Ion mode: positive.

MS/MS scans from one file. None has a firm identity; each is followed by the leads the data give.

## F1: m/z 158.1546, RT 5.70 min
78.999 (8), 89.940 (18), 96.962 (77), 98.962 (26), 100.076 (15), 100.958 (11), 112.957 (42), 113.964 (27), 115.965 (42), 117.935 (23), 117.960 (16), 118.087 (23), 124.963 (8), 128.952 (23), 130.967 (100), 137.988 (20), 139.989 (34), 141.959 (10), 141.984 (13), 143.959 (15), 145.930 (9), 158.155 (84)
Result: Tentative composition C9H20NO+. A better scan would help confirm this. Some main peaks are unassigned, so the spectrum may be mixed.

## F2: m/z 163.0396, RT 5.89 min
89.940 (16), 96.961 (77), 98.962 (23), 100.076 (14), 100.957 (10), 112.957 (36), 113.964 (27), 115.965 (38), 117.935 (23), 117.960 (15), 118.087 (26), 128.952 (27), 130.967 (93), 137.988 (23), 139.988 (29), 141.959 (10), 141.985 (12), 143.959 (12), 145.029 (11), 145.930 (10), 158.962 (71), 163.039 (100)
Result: Likely calcium adduct ion: CaC6H12ONa+.

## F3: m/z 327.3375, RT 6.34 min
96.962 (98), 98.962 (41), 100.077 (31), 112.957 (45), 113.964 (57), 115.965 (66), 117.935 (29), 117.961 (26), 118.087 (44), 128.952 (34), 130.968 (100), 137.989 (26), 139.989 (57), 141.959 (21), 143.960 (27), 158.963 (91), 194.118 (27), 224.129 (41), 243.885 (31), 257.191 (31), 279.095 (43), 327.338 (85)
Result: Ion formula C20H43N2O+; adduct and structure open. A better scan would help confirm this. Some main peaks are unassigned, so the spectrum may be mixed.

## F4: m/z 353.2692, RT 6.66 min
67.055 (74, C5H7+), 79.055 (47, C6H7+), 81.071 (85, C6H9+), 91.055 (29, C7H7+), 93.071 (76, C7H9+), 95.087 (100, C7H11+), 103.076 (14, C5H11O2+), 105.072 (24, C8H9+), 107.086 (35, C8H11+), 109.102 (47, C8H13+), 119.088 (32), 121.103 (50, C9H13+), 123.118 (25, C9H15+), 131.087 (30, C10H11+), 133.103 (16, C10H13+), 135.118 (25, C10H15+), 149.133 (20, C11H17+), 159.119 (15, C12H15+ (C9H22O4 lost)), 163.148 (15, C12H19+ (C9H18O4 lost)), 173.137 (14), 261.221 (66, C18H29O+ (C3H8O3 lost)), 353.272 (32, C21H37O4+ (precursor))
Result: A weak lead: MG 18:3, C21H36O4, [M+H]+.

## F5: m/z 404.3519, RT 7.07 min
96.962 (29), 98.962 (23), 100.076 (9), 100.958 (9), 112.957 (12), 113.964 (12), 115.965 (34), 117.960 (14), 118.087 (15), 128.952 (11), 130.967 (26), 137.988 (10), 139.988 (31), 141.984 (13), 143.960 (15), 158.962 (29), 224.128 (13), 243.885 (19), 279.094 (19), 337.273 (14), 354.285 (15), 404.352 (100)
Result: Ion formula C26H46NO2+; adduct and structure open. A better scan would help confirm this. Some main peaks are unassigned, so the spectrum may be mixed.

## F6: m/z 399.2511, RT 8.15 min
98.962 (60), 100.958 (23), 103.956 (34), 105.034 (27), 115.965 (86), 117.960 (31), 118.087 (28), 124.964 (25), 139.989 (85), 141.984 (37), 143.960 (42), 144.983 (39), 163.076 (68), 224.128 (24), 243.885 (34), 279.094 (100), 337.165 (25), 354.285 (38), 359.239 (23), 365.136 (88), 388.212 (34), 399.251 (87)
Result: Tentative composition C18H40O7P+. A better scan would help confirm this. Some main peaks are unassigned, so the spectrum may be mixed.

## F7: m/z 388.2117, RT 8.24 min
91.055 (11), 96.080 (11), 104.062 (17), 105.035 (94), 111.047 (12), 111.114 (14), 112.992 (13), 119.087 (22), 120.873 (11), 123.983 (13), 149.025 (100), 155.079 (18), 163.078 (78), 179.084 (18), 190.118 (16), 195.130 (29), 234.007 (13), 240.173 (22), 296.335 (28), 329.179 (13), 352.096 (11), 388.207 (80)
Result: Low-mass fragments fit 119.087 C9H11+, 91.055 C7H7+. Formula: undetermined. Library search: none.

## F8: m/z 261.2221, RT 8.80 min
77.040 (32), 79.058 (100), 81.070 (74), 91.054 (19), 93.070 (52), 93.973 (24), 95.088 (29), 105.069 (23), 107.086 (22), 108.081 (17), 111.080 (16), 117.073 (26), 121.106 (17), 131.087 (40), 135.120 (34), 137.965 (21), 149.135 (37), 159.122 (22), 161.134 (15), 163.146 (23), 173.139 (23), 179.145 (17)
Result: Low-mass fragments fit 161.134 C12H17+, 149.135 C11H17+, 131.087 C10H11+, 107.086 C8H11+, 93.070 C7H9+, 91.054 C7H7+, 81.070 C6H9+. Possible markers: 91.054 (benzyl or tropylium). Formula: undetermined. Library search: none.

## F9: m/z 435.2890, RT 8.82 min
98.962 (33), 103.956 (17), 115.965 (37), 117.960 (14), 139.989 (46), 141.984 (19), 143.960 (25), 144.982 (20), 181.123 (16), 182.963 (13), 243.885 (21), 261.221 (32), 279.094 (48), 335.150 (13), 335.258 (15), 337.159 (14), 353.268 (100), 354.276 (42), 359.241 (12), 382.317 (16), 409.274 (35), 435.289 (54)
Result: Tentative composition C29H39O3+. A better scan would help confirm this. Some main peaks are unassigned, so the spectrum may be mixed.

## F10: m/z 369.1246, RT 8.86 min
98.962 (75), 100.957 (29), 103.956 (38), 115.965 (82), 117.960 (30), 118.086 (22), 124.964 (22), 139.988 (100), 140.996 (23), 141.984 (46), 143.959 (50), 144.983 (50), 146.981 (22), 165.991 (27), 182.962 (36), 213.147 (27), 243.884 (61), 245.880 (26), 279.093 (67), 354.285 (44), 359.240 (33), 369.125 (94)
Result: Ion formula C21H22O4P+; adduct and structure open. A better scan would help confirm this. Some main peaks are unassigned, so the spectrum may be mixed.

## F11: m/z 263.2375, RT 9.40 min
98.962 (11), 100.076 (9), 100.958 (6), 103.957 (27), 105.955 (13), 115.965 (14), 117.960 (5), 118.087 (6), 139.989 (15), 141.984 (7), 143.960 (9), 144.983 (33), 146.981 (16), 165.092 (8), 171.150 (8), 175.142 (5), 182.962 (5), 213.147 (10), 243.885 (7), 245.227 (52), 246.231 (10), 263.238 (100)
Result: Tentative composition C18H31O+.

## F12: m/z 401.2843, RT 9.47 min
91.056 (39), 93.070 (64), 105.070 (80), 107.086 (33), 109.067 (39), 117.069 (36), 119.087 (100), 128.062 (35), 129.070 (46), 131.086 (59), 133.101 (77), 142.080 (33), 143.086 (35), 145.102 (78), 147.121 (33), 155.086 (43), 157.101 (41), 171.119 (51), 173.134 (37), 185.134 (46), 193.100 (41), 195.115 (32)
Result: Low-mass fragments fit 173.134 C13H17+, 171.119 C13H15+, 145.102 C11H13+, 143.086 C11H11+, 131.086 C10H11+, 119.087 C9H11+, 107.086 C8H11+, 105.070 C8H9+, 93.070 C7H9+, 91.056 C7H7+. Possible markers: 91.056 (benzyl or tropylium). Formula: undetermined. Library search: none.

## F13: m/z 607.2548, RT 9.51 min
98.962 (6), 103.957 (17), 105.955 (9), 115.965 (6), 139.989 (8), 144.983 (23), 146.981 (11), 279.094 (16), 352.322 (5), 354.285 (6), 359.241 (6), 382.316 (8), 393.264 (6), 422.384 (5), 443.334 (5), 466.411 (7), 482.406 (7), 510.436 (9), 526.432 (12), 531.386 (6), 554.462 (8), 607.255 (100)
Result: Formula: undetermined. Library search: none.

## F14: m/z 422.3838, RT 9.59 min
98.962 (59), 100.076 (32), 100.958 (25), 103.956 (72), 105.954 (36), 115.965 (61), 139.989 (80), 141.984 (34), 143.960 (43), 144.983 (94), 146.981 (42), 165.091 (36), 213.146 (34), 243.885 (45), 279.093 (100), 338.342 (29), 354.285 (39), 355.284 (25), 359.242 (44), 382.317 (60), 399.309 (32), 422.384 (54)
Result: Formula: undetermined. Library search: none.

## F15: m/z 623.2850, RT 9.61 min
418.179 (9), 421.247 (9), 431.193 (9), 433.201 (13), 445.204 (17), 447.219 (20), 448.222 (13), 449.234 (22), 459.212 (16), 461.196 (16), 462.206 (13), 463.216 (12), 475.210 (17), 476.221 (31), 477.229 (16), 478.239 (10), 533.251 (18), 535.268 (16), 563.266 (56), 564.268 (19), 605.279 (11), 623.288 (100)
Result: Mass differences fit H2O to 605.279, C2H4O2 to 563.266, C6H10O4 to 477.229. Formula: undetermined. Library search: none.

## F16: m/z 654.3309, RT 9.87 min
83.050 (10, C5H7O+), 98.985 (6, H4O4P+), 133.104 (6), 141.071 (10, C11H9+), 147.117 (29, C11H15+), 163.017 (13, C5H8O4P+), 175.019 (11), 227.045 (5), 239.043 (9), 337.024 (72), 338.028 (10), 393.088 (43, C15H23O8P2+), 394.089 (5), 469.115 (11), 525.178 (44), 526.185 (21), 581.243 (100, C29H43O8P2+ (C4H11N lost)), 582.244 (34), 583.260 (5, C29H45O8P2+ (C4H9N lost)), 637.303 (57), 638.306 (23), 639.313 (8)
Result: Tentative composition C33H54NO8P2+.

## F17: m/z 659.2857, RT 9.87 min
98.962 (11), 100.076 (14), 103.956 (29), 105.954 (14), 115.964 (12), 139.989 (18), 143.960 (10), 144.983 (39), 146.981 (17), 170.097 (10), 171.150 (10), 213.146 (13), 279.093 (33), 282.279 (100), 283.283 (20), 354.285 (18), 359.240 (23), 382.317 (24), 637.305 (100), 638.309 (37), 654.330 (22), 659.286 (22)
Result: Tentative composition C33H50NaO8P2+. This ion alone may not settle the call. Some main peaks are unassigned, so the spectrum may be mixed.

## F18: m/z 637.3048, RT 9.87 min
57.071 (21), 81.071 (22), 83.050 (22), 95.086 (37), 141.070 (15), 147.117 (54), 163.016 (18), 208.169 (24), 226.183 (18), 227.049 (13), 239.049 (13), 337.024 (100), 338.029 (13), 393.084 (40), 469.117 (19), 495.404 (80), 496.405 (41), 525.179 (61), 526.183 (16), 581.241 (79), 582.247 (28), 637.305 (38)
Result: C33H51O8P2+; most likely C33H50O8P2 as [M+H]+. No structure assigned.

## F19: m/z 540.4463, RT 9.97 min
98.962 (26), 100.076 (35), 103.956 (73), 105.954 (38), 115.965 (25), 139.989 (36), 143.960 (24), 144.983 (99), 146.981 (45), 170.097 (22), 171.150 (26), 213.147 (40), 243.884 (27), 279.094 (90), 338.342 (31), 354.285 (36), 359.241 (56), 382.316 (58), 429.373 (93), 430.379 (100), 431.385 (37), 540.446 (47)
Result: Ion formula C28H62NO8+; adduct and structure open. A better scan would help confirm this. Some main peaks are unassigned, so the spectrum may be mixed.
